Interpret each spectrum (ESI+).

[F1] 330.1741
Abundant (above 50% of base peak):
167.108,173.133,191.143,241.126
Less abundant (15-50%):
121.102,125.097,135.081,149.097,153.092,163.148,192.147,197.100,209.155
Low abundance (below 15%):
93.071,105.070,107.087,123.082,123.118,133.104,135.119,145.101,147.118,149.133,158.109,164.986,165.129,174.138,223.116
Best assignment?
The ion is C16H28NO4S+. Estimated probability 1.00. tR 168 s.
Peaks: 93.071: C7H9+; 105.070: C8H9+; 107.087: C8H11+; 121.102: C9H13+; 123.118: C9H15+; 125.097: C8H13O+; 135.081: C9H11O+; 135.119: C10H15+; 145.101: C11H13+; 147.118: C11H15+; 149.097: C10H13O+; 149.133: C11H17+; 153.092: C9H13O2+; 163.148: C12H19+; 165.129: C11H17O+; 167.108: C10H15O2+; 173.133: C13H17+; 197.100: C11H17OS+; 209.155: C13H21O2+; 223.116: C13H19OS+; 241.126: C13H21O2S+ loss of C3H7NO2

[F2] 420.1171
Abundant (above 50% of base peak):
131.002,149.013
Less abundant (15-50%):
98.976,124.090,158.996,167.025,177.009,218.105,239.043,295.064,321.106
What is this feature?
No confident match or formula. tR 69 s.

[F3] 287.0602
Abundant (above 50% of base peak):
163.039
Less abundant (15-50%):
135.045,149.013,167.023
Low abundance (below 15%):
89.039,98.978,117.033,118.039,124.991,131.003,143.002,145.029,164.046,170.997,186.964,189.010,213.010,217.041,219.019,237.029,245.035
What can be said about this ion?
Ranked ion formulas (unconfirmed): C13H11N4O2S+ (score 0.61, explains 60%). If right, neutral C13H10N4O2S, [M+H]+. Assuming C13H11N4O2S+: main product ions: 170.997 C4H3N4O2S+, 164.046 C7H6N3O2+, 145.029 C9H5O2+, 135.045 C8H7O2+. tR 122 s.

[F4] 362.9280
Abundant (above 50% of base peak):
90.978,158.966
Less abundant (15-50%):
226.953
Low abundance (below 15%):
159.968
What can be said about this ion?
Reads as salt cluster ion (C5H5O10Na6+). Estimated probability 0.94. tR 729 s.

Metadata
Source given for the study: food metagenome
Acquired on: maXis
Study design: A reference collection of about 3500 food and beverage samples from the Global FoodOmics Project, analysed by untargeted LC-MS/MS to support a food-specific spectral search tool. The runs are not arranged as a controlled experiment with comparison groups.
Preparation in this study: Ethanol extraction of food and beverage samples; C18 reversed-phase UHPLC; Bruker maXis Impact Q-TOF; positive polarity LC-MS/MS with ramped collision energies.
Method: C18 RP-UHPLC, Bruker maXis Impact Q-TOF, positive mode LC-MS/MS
Extract: ethanol
Material: food and beverage
Title: Global Foodomics dataset 3500
Tags: food
MassIVE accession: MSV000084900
